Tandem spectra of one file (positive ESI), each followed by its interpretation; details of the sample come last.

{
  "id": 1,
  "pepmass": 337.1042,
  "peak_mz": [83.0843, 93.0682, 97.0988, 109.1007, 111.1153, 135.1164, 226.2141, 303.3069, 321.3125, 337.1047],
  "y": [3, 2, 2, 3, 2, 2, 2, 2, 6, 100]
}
Ion formula probably C18H18NaO5+. Elutes at 504 s.

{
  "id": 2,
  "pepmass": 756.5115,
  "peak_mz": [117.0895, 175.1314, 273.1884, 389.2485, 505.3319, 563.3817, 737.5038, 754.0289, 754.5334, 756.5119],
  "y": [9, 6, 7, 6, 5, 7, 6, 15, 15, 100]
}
Ion formula probably C41H75NO9P+. This scan alone may not settle the call. Elutes at 508 s.

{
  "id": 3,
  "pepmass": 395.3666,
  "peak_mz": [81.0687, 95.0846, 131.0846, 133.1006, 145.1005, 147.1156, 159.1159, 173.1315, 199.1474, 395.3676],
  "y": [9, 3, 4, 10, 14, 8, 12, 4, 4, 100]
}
Ion formula probably C29H47+. Likely class: Steroids and steroid derivatives. (p = 0.88). Elutes at 503 s.
Possible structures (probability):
  Ikshusterol, CCC(CCC(C)C1CCC2C3C(O)C=C4CC(O)CCC4(C)C3CCC12C)C(C)C as [M+H-2H2O]+ 0.19
  Stigmast-4-ene-3,6-diol, CCC(CCC(C)C1CCC2C3CC(O)C4=CC(O)CCC4(C)C3CCC12C)C(C)C as [M+H-2H2O]+ 0.04
  CCC(CCC(C)C1CCC2C3C=CC4=CC=CCC4(C)C3CCC12C)C(C)C as [M+H]+ 0.04
  none of these 0.73
Peak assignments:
  81.0687 C6H9+
  95.0846 C7H11+
  131.0846 C10H11+
  133.1006 C10H13+
  145.1005 C11H13+
  147.1156 C11H15+
  159.1159 C12H15+
  173.1315 C13H17+
  199.1474 C15H19+ loss of C14H28
  395.3676 C29H47+ (precursor)

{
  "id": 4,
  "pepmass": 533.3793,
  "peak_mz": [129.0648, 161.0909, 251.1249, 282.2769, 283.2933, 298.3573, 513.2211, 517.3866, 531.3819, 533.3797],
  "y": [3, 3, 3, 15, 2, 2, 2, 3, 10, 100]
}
Fragments with one fitting formula: 161.0909 C6H13N2O3+, 129.0648 C5H9N2O2+. No formula scored well. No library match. Elutes at 513 s.

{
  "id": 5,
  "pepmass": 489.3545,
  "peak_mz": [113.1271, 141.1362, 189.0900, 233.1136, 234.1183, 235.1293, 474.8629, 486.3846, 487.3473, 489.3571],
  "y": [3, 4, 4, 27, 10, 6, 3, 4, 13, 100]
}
Ion formula probably C30H49O5+. This scan alone may not settle the call. Elutes at 498 s.

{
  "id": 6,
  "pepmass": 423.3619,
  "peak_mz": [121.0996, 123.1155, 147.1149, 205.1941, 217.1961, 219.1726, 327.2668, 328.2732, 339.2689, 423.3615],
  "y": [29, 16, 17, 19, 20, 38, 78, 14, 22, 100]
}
C30H47O+; most likely C30H46O as [M+H]+. No structure assigned. (p = 0.83). Elutes at 500 s.
Peak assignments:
  123.1155 C9H15+
  205.1941 C15H25+
  219.1726 C15H23O+
  327.2668 C23H35O+ loss of C7H12
  328.2732 C23H36O+•
  339.2689 C24H35O+ loss of C6H12
  423.3615 C30H47O+ (precursor)

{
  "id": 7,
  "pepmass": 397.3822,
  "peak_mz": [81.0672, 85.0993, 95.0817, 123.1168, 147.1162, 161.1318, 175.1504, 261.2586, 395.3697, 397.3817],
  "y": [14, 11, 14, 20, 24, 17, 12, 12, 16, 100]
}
Ion formula C29H49+; adduct and structure open. Elutes at 497 s.

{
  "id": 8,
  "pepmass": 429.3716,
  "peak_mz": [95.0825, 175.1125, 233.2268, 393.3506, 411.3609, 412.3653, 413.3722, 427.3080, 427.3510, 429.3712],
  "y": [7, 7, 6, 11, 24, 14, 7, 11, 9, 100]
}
Ion formula C29H49O2+; adduct and structure open. Elutes at 509 s.

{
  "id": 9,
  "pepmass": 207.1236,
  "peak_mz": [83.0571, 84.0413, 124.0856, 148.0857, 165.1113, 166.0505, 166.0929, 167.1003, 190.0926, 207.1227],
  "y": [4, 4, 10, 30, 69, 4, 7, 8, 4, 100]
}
Ion formula C10H15N4O+; adduct and structure open. This scan alone may not settle the call. Elutes at 510 s.

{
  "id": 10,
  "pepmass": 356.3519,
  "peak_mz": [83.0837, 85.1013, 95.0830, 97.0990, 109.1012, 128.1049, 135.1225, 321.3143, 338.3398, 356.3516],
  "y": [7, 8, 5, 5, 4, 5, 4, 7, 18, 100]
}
Ion formula C22H46NO2+; adduct and structure open. Elutes at 502 s.

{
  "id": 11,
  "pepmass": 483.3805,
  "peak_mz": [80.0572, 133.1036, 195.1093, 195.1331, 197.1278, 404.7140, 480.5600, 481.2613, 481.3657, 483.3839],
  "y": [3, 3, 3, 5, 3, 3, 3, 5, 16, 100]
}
Ion formula probably C32H51O3+. This scan alone may not settle the call. Elutes at 495 s.

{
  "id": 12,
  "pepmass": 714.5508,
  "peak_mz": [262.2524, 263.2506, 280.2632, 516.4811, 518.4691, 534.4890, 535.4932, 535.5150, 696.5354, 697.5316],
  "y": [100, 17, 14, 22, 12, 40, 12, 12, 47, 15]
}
Likely the lipid HexCer 34:2;O3 (C40H75NO9, [M+H]+). (p = 0.75). Elutes at 511 s.
Peak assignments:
  262.2524 C18H32N+
  280.2632 C18H34NO+
  518.4691 C37H60N+ loss of C3H16O9
  534.4890 C34H64NO3+ loss of C6H12O6
  696.5354 C40H74NO8+ loss of H2O

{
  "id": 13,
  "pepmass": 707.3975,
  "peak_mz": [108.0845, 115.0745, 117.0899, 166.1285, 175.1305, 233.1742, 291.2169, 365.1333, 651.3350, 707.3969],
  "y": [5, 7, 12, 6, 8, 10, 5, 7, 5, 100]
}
Precursor loses C4H8 to 651.3350. No formula scored well. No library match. Elutes at 498 s.

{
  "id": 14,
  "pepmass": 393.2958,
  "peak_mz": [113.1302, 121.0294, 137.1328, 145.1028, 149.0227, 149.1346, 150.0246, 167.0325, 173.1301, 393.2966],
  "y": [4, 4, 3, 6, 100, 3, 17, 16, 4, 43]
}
Ion formula probably C22H42NaO4+. This ion alone may not settle the call. Elutes at 499 s.

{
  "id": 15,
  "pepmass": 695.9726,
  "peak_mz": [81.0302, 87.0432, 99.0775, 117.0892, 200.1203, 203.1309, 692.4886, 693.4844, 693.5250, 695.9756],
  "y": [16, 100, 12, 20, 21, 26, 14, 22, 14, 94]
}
Fragments with one fitting formula: 87.0432 C4H7O2+. No formula scored well. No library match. Elutes at 507 s.

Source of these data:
Sample origin: Homo sapiens
Mass spectrometer: maXis
Study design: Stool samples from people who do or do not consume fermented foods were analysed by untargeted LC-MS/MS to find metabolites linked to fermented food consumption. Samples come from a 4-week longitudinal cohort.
Sample metadata: material: feces
Title: Danone fermentation study
Tags: fecal, fermentation, fermented foods
Accession: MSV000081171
